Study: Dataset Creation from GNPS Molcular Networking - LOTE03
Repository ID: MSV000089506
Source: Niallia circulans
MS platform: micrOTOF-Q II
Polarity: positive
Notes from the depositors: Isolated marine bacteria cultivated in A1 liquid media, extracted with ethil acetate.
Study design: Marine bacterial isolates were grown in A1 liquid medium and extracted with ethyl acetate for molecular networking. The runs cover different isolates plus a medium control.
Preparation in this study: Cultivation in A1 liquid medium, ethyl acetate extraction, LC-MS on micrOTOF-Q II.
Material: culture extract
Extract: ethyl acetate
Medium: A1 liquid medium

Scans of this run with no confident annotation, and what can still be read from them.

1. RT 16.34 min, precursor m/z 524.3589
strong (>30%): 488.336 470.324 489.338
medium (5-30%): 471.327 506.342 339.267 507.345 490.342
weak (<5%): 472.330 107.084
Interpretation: Mass differences fit 2 H2O to 488.336. Ion C29H50NO7+, likely [M+H]+ of C29H49NO7; structure open. Likely class: Steroids and steroid derivatives.
Possible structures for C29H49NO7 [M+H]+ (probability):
  CC(CCC(=O)NCC(=O)OCC(O)CO)C1CCC2C3CCC4CC(O)CCC4(C)C3CC(O)C12C (in silico) (0.21)
  none of these (0.79)

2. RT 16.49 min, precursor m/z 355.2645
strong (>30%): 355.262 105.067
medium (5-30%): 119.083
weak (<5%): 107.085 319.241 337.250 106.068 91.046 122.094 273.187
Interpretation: Tentative composition C24H35O2+. Another ion of the same compound would help confirm this.

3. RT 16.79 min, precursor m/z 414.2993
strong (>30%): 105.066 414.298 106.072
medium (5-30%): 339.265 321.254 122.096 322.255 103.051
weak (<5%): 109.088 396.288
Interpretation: Tentative composition C26H40NO3+. This scan alone may not settle the call. Some main peaks are unassigned, so the spectrum may be mixed.

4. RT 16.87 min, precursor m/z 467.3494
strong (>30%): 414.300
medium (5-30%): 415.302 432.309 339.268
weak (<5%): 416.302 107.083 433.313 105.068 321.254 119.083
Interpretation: Main product ions: 432.309 C26H42NO4+, 414.300 C26H40NO3+, 339.268 C24H35O+. Ion C26H47N2O5+, likely [M+NH4]+ of C26H43NO5; structure open. Likely class: Steroids and steroid derivatives.
Possible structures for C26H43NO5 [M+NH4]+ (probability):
  Glycohyodeoxycholic acid, CC(CCC(=O)NCC(=O)O)C1CCC2C3CC(O)C4CC(O)CCC4(C)C3CCC12C (0.24)
  glycodeoxycholic acid, CC(CCC(=O)NCC(=O)O)C1CCC2C3CCC4CC(O)CCC4(C)C3CC(O)C12C (0.23)
  none of these (0.53)

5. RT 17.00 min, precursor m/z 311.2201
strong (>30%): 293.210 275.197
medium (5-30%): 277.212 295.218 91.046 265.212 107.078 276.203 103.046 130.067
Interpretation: Mass differences fit H2O to 293.210. Tentative composition C18H31O4+. This scan alone may not settle the call.

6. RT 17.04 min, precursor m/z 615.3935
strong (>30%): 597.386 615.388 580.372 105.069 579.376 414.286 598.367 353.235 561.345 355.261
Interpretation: Mass differences fit NH3 to 598.367, H2O to 597.386.

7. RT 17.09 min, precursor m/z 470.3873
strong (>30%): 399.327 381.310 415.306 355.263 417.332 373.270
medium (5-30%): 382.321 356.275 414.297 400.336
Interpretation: Tentative composition C27H52NO5+. This scan alone may not settle the call. Some main peaks are unassigned, so the spectrum may be mixed.

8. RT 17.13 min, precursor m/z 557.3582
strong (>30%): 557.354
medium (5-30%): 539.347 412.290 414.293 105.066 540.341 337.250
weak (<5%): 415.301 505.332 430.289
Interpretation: Mass differences fit H2O to 539.347. Tentative formulas, best first: C32H49N2O6+ (70% of fragment height). Top candidate: [M+H]+ of C32H48N2O6. If C32H49N2O6+: assigned ions: 539.347 C32H47N2O5+, 415.301 C30H39O+, 337.250 C19H33N2O3+, 105.066 C3H9N2O2+.
